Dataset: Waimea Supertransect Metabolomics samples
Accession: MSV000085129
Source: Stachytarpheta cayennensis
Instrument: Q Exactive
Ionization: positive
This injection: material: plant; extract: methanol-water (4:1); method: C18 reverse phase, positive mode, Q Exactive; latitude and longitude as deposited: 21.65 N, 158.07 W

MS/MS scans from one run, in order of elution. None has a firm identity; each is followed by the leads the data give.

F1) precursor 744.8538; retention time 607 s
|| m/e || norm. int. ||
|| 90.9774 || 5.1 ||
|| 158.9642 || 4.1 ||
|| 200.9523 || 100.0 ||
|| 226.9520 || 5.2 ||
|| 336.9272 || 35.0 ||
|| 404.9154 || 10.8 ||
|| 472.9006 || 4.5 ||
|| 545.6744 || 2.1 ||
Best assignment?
Probably not a sample metabolite as such: salt cluster ion, C8H13O22PNa11+.

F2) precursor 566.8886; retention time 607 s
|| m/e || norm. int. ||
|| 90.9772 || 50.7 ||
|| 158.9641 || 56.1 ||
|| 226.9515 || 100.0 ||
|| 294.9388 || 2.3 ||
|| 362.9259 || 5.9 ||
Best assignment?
Likely inorganic or metal-containing ion.

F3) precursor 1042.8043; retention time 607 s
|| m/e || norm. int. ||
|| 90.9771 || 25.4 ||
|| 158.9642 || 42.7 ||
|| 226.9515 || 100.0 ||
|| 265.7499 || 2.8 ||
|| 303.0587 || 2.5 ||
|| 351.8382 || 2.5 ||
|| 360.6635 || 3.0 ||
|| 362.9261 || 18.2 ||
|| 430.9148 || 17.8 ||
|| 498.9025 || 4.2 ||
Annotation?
Probably not a sample metabolite as such: salt cluster ion, C15H11O26F6Na14+.

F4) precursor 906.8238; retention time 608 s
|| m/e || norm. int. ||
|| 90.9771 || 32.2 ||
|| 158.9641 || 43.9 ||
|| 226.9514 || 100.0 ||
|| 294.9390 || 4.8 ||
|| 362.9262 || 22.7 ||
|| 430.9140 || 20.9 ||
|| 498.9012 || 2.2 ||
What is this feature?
Probably not a sample metabolite as such: salt cluster ion, C13H13O26Na14+. This scan alone may not settle the call.

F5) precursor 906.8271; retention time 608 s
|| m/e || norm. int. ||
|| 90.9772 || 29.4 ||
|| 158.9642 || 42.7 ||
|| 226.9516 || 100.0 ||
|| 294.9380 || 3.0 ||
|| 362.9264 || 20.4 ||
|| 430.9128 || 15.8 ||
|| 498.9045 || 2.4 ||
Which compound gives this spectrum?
Probably not a sample metabolite as such: salt cluster ion, C13H13O26Na14+. This scan alone may not settle the call.

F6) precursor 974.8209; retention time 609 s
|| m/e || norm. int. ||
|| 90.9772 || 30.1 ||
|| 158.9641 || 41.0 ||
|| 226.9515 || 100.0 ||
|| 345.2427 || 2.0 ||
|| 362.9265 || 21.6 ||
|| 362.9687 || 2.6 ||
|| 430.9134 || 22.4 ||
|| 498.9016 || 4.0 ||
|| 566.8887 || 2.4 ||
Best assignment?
Probably not a sample metabolite as such: salt cluster ion, C14H10O24F6Na13+.

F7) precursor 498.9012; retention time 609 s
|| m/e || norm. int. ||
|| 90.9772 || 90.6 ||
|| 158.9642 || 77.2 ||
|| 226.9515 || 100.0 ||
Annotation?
Probably not a sample metabolite as such: salt cluster ion, C7H3O10F6Na6+.

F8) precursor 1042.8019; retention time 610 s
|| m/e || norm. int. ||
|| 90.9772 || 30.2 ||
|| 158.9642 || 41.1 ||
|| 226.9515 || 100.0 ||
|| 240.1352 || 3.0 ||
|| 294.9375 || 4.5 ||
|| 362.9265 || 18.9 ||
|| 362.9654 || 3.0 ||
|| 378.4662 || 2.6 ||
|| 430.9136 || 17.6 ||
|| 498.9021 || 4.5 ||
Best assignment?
Probably not a sample metabolite as such: salt cluster ion, C15H11O26F6Na14+.

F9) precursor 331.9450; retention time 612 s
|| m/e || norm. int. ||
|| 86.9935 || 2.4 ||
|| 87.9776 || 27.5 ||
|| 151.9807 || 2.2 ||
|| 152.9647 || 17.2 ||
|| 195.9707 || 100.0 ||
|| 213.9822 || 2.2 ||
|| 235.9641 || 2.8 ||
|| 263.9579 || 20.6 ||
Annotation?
Likely inorganic or metal-containing ion.

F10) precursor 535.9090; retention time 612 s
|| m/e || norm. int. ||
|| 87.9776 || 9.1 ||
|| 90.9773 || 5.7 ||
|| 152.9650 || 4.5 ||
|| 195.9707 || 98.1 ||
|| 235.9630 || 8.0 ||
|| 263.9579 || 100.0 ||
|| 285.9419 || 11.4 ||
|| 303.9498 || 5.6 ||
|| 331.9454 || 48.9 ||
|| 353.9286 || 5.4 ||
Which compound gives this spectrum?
Likely inorganic or metal-containing ion.

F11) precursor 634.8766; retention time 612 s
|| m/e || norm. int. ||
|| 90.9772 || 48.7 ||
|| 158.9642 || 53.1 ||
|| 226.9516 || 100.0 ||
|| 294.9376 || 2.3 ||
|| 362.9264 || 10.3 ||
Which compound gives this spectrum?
Likely inorganic or metal-containing ion.

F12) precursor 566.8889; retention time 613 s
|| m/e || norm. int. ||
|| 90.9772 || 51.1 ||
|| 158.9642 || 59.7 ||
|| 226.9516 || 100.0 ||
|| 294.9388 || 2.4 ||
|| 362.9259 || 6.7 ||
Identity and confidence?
Likely inorganic or metal-containing ion.

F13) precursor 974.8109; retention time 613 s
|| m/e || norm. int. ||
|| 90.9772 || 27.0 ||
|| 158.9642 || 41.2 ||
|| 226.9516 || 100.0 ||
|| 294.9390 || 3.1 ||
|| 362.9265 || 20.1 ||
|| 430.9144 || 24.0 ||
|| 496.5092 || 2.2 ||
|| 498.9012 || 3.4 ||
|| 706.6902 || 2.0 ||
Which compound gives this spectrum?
Probably not a sample metabolite as such: salt cluster ion, C14H10O24F6Na13+.

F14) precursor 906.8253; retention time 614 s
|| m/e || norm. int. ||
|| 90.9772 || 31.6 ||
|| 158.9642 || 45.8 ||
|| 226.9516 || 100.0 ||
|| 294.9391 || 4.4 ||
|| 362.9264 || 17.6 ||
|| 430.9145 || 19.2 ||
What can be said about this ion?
Probably not a sample metabolite as such: salt cluster ion, C13H13O26Na14+. This scan alone may not settle the call.

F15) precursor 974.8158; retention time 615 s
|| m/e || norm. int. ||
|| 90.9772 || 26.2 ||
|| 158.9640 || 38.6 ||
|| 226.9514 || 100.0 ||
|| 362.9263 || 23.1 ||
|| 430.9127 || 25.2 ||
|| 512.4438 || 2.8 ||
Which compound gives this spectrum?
Probably not a sample metabolite as such: salt cluster ion, C14H10O24F6Na13+.

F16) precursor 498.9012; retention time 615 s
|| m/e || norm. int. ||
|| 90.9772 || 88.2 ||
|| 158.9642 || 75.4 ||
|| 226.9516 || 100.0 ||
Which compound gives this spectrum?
Probably not a sample metabolite as such: salt cluster ion, C7H3O10F6Na6+.

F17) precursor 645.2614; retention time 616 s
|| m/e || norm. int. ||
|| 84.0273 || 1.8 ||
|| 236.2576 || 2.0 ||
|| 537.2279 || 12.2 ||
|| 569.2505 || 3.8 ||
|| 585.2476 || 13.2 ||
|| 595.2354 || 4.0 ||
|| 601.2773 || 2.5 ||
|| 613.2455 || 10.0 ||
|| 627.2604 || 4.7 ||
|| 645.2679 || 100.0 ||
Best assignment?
Unassigned.

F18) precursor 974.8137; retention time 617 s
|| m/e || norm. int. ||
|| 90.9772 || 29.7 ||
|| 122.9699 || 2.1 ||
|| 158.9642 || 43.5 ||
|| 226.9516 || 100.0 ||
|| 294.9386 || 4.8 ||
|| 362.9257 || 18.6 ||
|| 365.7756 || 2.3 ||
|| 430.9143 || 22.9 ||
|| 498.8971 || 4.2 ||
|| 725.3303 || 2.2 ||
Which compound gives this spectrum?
Probably not a sample metabolite as such: salt cluster ion, C14H10O24F6Na13+.

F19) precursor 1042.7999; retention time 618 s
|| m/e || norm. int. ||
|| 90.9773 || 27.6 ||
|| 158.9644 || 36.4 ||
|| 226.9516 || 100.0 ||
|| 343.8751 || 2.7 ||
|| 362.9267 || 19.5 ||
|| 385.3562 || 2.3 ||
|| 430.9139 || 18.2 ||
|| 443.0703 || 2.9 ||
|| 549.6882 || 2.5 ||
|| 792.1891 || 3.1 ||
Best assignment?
Probably not a sample metabolite as such: salt cluster ion, C15H11O26F6Na14+.

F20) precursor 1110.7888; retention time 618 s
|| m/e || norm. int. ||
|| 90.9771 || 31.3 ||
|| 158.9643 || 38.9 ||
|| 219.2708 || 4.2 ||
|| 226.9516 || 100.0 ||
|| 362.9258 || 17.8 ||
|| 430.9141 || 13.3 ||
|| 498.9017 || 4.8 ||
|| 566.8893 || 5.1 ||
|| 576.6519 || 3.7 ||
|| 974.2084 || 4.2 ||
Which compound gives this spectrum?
Probably not a sample metabolite as such: salt cluster ion, C16H12O28F6Na15+.

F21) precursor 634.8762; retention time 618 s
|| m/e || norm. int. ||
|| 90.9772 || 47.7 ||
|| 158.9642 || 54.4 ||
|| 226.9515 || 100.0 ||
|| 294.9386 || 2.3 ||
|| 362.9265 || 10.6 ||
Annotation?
Likely inorganic or metal-containing ion.

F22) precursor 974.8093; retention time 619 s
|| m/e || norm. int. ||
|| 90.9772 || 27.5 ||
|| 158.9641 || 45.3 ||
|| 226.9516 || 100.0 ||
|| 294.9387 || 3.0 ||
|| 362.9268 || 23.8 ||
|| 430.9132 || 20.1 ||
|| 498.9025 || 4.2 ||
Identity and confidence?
Probably not a sample metabolite as such: salt cluster ion, C14H10O24F6Na13+.

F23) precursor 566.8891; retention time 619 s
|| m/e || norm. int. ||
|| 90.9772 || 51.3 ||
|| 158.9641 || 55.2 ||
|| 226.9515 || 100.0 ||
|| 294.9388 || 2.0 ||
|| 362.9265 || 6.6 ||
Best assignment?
Likely inorganic or metal-containing ion.

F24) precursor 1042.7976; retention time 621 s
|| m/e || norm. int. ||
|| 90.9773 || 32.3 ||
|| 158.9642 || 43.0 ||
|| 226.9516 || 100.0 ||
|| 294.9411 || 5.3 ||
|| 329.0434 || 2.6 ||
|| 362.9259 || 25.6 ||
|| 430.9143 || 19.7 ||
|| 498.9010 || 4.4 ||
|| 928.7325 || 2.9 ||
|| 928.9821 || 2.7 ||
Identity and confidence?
Probably not a sample metabolite as such: salt cluster ion, C15H11O26F6Na14+.

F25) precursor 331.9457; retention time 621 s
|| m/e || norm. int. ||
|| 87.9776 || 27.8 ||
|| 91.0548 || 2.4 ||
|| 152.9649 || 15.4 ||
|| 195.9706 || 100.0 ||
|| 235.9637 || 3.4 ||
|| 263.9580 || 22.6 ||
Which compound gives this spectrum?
Likely inorganic or metal-containing ion.

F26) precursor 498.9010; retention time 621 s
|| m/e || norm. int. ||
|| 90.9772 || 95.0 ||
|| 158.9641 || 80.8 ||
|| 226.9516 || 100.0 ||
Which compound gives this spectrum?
Probably not a sample metabolite as such: salt cluster ion, C7H3O10F6Na6+.

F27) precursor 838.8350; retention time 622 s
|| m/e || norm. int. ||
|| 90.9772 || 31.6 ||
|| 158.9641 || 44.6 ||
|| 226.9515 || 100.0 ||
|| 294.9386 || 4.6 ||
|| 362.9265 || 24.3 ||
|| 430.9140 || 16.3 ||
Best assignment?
Probably not a sample metabolite as such: salt cluster ion, C9H8O17F12P2Na7+. This scan alone may not settle the call.

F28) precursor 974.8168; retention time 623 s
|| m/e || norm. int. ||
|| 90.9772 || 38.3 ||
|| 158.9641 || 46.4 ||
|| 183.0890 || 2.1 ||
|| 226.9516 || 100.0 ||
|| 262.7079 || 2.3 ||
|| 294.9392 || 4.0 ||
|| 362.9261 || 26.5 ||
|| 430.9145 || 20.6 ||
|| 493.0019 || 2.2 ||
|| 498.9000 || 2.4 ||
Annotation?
Probably not a sample metabolite as such: salt cluster ion, C14H10O24F6Na13+.

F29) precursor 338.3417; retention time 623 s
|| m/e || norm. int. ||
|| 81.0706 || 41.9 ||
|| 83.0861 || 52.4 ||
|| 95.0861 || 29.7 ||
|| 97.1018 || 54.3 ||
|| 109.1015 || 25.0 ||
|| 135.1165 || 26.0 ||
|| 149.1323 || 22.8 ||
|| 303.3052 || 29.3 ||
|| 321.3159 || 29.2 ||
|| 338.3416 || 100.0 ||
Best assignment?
Likely formula C22H43NO ([M+H]+, ion C22H44NO+). Class: Fatty Acyls.
Peaks:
- m/z 81.0706 C6H9+
- m/z 83.0861 C6H11+
- m/z 95.0861 C7H11+
- m/z 97.1018 C7H13+
- m/z 109.1015 C8H13+
- m/z 135.1165 C10H15+
- m/z 149.1323 C11H17+
- m/z 303.3052 C22H39+
- m/z 321.3159 C22H41O+
- m/z 338.3416 C22H44NO+ precursor

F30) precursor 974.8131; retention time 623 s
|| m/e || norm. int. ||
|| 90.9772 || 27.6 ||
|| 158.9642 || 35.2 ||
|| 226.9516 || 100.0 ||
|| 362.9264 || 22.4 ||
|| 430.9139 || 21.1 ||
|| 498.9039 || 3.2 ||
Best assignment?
Probably not a sample metabolite as such: salt cluster ion, C14H10O24F6Na13+.

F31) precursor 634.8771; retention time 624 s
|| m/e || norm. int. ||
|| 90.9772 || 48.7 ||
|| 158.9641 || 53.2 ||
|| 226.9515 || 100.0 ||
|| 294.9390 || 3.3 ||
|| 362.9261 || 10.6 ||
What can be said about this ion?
Likely inorganic or metal-containing ion.

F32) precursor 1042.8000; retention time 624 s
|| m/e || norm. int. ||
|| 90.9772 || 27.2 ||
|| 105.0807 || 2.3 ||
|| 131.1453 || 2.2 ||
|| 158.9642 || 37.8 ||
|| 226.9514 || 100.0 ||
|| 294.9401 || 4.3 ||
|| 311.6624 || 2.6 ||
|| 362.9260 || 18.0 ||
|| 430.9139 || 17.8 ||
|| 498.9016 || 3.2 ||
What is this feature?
Probably not a sample metabolite as such: salt cluster ion, C15H11O26F6Na14+.

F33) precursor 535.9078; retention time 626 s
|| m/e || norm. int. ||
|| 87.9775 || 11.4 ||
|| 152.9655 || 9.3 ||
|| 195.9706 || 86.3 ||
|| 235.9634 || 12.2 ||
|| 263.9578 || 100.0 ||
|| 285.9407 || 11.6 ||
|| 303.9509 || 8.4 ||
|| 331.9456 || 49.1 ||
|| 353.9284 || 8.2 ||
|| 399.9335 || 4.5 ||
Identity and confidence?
Likely inorganic or metal-containing ion.

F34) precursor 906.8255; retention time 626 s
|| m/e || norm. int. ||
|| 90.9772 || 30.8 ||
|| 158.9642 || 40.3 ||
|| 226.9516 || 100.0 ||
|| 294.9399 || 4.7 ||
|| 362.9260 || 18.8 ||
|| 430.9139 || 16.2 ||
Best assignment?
Probably not a sample metabolite as such: salt cluster ion, C13H13O26Na14+. This scan alone may not settle the call.
